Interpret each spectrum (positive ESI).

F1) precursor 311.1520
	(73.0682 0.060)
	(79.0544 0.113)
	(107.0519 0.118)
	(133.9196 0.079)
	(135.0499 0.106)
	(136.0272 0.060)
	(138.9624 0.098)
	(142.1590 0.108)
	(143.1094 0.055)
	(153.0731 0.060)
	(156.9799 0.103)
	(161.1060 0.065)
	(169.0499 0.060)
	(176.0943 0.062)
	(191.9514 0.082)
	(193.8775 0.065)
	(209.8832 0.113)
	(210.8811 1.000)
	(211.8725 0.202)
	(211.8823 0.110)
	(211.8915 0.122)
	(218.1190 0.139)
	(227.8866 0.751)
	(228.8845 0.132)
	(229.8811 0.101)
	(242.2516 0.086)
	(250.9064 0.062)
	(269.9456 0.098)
Low-mass fragments fit 79.0544 C6H7+. Observed at 4.6 min.

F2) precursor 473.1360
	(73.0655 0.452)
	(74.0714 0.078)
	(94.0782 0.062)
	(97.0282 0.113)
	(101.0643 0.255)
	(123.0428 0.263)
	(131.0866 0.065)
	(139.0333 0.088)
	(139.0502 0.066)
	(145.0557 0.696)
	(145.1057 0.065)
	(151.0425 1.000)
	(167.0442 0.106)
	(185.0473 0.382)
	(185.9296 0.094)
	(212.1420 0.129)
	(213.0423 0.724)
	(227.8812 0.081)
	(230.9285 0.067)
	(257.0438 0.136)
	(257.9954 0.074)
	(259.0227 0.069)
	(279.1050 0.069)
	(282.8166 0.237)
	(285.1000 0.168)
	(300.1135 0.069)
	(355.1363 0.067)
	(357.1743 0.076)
Low-mass fragments fit 131.0866 C10H11+, 73.0655 C4H9O+. Observed at 4.5 min.

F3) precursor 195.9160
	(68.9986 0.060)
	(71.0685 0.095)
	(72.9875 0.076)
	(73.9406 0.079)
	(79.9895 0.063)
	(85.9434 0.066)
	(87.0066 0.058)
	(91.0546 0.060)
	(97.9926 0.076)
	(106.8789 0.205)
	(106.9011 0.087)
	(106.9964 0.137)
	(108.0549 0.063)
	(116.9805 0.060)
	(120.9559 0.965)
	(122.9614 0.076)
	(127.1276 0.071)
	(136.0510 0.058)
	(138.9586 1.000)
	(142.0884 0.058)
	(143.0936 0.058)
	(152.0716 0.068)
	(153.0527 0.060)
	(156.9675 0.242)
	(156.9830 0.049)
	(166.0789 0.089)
Likely inorganic or metal-containing ion. A better scan would help confirm this. Observed at 3.6 min.

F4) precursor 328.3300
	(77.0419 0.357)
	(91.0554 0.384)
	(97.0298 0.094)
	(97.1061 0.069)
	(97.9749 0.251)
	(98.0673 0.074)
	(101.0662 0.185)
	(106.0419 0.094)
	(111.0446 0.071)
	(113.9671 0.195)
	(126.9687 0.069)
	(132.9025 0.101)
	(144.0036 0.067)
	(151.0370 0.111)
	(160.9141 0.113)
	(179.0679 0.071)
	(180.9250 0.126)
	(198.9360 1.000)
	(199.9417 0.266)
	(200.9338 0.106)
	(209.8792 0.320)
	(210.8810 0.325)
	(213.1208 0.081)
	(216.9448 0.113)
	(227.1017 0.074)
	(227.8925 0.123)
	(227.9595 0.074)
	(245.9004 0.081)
Low-mass fragments fit 97.0298 C5H5O2+, 91.0554 C7H7+. Commonly read as 91.0554 (benzyl or tropylium), though other structures fit. Observed at 4.0 min.

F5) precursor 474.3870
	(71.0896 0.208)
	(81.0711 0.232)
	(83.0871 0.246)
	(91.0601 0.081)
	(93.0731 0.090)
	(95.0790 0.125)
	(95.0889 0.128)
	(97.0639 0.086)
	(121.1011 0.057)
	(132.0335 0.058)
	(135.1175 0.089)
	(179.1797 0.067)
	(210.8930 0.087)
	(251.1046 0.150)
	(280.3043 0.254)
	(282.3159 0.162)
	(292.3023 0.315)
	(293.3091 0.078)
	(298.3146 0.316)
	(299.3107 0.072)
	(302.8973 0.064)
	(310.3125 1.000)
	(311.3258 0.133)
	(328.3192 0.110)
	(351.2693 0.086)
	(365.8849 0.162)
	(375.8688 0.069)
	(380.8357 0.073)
Low-mass fragments fit 135.1175 C10H15+, 81.0711 C6H9+. Observed at 3.2 min.

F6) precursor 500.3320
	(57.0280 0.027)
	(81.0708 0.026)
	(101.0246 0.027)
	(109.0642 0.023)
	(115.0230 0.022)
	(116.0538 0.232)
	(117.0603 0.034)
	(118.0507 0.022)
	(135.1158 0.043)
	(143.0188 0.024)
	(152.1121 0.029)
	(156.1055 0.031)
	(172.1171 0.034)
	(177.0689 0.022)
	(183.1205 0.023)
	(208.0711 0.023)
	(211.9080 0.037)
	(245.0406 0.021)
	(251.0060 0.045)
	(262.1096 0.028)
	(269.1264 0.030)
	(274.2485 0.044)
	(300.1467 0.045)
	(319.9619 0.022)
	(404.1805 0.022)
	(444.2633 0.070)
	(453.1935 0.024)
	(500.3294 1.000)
Low-mass fragments fit 118.0507 C4H8NO3+, 101.0246 C4H5O3+, 81.0708 C6H9+. Observed at 3.1 min.

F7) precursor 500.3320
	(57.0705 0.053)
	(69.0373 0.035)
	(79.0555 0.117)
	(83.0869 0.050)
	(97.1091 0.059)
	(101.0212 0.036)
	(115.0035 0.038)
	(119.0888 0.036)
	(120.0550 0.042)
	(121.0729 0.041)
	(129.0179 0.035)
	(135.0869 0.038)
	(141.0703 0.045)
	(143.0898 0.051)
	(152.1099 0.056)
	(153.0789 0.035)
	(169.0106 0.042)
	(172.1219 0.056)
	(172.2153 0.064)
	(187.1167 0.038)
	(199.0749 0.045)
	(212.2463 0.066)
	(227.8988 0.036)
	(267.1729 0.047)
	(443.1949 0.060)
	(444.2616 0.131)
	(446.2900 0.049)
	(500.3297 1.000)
Low-mass fragments fit 141.0703 C11H9+, 115.0035 C4H3O4+, 79.0555 C6H7+, 57.0705 C4H9+. Observed at 3.2 min.

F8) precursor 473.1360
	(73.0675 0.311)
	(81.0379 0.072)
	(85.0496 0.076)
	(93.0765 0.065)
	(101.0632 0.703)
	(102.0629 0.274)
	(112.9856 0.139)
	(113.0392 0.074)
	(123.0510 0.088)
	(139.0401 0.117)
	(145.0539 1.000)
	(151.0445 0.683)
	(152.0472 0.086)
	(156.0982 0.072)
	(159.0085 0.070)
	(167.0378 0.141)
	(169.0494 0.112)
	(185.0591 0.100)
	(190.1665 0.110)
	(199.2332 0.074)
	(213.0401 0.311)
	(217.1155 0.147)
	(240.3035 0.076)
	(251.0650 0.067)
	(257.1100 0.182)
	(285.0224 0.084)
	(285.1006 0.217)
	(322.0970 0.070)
Low-mass fragments fit 139.0401 C7H7O3+, 113.0392 C9H5+. Observed at 4.4 min.

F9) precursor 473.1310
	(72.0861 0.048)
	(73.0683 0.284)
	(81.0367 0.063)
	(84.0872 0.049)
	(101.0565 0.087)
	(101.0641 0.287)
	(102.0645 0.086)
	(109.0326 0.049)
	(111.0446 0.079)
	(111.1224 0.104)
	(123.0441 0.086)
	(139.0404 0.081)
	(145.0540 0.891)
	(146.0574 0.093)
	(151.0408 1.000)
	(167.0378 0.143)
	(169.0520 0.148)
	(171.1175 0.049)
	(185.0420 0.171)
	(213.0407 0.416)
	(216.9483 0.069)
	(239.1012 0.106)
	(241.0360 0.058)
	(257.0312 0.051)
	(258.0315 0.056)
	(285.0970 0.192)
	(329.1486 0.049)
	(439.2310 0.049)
Low-mass fragments fit 169.0520 C9H5N4+, 139.0404 C7H7O3+. Observed at 4.3 min.

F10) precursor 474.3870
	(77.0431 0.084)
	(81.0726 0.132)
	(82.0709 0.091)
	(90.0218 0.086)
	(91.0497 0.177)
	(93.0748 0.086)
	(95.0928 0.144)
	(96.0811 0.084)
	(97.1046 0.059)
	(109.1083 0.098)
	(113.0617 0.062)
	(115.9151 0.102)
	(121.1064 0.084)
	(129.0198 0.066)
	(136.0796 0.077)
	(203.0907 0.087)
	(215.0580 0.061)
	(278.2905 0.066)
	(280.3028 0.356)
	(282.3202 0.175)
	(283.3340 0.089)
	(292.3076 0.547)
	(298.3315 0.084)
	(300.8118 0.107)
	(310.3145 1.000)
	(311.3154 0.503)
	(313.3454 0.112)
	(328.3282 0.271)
Precursor loses C6H10O4 to 328.3282. Low-mass fragments fit 129.0198 C5H5O4+, 96.0811 C6H10N+. Observed at 3.2 min.

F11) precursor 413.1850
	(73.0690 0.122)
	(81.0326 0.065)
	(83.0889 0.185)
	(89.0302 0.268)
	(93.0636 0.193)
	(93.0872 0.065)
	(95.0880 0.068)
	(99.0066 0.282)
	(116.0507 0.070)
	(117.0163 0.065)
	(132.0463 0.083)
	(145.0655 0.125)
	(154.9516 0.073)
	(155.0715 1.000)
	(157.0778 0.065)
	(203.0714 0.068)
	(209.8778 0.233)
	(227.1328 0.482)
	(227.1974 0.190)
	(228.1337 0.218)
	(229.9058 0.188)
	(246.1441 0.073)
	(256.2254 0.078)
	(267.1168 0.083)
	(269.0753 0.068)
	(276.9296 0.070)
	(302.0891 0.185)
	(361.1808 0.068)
Low-mass fragments fit 157.0778 C10H9N2+, 155.0715 C8H11O3+, 116.0507 C8H6N+. Observed at 4.3 min.

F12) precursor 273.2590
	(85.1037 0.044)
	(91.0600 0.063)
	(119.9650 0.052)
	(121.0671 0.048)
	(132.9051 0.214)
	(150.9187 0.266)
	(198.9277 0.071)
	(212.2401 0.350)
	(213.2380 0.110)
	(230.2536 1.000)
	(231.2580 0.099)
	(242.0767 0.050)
Precursor loses HNCO to 230.2536, C2H4O2 to 213.2380. Observed at 4.4 min.

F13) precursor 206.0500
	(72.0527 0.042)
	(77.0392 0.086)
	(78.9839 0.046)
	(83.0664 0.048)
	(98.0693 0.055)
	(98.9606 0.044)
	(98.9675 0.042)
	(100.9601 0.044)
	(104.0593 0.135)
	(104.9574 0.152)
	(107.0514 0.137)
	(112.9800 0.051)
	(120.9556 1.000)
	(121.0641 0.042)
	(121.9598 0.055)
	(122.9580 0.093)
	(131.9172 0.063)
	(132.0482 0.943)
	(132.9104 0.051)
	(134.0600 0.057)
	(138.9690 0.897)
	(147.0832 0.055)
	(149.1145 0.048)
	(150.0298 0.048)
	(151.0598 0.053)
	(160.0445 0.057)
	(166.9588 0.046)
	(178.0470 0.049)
Precursor loses C2H2O3 to 132.0482. Low-mass fragments fit 77.0392 C6H5+. Observed at 3.5 min.

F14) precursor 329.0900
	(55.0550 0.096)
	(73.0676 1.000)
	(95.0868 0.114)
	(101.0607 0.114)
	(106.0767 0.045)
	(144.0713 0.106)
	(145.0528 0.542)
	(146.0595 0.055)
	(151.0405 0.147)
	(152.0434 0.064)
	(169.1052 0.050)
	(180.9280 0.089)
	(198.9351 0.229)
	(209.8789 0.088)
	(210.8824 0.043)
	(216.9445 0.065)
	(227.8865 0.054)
Low-mass fragments fit 101.0607 C5H9O2+, 95.0868 C7H11+, 55.0550 C4H7+. Observed at 3.2 min.

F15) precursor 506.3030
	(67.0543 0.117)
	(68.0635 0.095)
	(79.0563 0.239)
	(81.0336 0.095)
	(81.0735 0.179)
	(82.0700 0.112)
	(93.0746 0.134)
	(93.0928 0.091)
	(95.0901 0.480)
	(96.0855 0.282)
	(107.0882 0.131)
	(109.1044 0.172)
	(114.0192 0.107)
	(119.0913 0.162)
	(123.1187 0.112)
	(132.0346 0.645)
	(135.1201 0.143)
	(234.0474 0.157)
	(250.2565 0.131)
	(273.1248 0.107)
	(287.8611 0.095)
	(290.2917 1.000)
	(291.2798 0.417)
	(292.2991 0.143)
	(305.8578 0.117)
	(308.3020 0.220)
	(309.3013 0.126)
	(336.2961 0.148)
Low-mass fragments fit 114.0192 C4H4NO3+, 67.0543 C5H7+. Observed at 4.6 min.

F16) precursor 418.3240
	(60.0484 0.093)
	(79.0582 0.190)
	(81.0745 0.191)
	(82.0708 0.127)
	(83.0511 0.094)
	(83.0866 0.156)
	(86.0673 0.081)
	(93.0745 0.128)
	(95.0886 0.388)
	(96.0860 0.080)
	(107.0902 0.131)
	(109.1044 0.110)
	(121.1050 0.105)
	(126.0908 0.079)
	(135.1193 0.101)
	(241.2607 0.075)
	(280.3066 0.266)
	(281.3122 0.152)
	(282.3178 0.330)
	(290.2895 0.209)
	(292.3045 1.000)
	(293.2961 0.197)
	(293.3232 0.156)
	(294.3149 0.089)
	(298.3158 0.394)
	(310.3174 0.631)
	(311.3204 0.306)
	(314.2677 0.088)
Low-mass fragments fit 83.0866 C6H11+. Observed at 4.0 min.

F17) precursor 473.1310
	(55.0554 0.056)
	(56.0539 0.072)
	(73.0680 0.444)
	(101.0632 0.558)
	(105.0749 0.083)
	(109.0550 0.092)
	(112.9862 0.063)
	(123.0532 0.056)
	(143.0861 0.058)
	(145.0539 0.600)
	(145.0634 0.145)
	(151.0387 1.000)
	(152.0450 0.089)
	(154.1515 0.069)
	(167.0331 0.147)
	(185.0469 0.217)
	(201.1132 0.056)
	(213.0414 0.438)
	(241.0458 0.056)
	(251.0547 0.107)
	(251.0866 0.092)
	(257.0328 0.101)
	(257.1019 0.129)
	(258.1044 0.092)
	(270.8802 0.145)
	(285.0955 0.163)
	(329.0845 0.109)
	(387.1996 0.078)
Low-mass fragments fit 143.0861 C11H11+, 55.0554 C4H7+. Observed at 4.4 min.

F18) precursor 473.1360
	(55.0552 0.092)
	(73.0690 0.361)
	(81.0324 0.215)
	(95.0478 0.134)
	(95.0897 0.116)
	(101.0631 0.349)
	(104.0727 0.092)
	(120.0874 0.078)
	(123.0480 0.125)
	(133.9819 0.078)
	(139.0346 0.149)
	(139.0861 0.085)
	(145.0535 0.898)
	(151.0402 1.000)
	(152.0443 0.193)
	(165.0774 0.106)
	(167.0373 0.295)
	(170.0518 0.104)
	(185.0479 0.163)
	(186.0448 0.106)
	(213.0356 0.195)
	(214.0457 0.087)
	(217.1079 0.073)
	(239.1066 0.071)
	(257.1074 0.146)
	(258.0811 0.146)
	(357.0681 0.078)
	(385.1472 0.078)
Low-mass fragments fit 55.0552 C4H7+. Observed at 4.2 min.

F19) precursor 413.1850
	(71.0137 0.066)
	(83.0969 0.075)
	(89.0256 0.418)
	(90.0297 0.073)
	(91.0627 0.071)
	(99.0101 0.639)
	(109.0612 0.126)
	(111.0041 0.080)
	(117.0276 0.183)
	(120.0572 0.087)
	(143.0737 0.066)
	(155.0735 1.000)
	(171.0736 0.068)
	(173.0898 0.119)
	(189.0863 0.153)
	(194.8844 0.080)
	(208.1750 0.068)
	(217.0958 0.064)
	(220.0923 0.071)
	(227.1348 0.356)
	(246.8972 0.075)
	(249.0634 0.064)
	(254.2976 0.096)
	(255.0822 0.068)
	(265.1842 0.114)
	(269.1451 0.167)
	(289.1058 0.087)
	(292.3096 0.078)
Low-mass fragments fit 71.0137 C3H3O2+. Observed at 4.3 min.

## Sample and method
Species: Bacillus velezensis and Rhizoctonia solani
Acquired on: Xevo G2 Q-Tof
Preparation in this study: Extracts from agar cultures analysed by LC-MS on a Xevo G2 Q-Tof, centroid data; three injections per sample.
Treatment: co-culture with R. solani
Setting: co-culture zone, pathogen side
Dataset: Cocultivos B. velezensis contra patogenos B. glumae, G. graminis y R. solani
Tags: coculture
Repository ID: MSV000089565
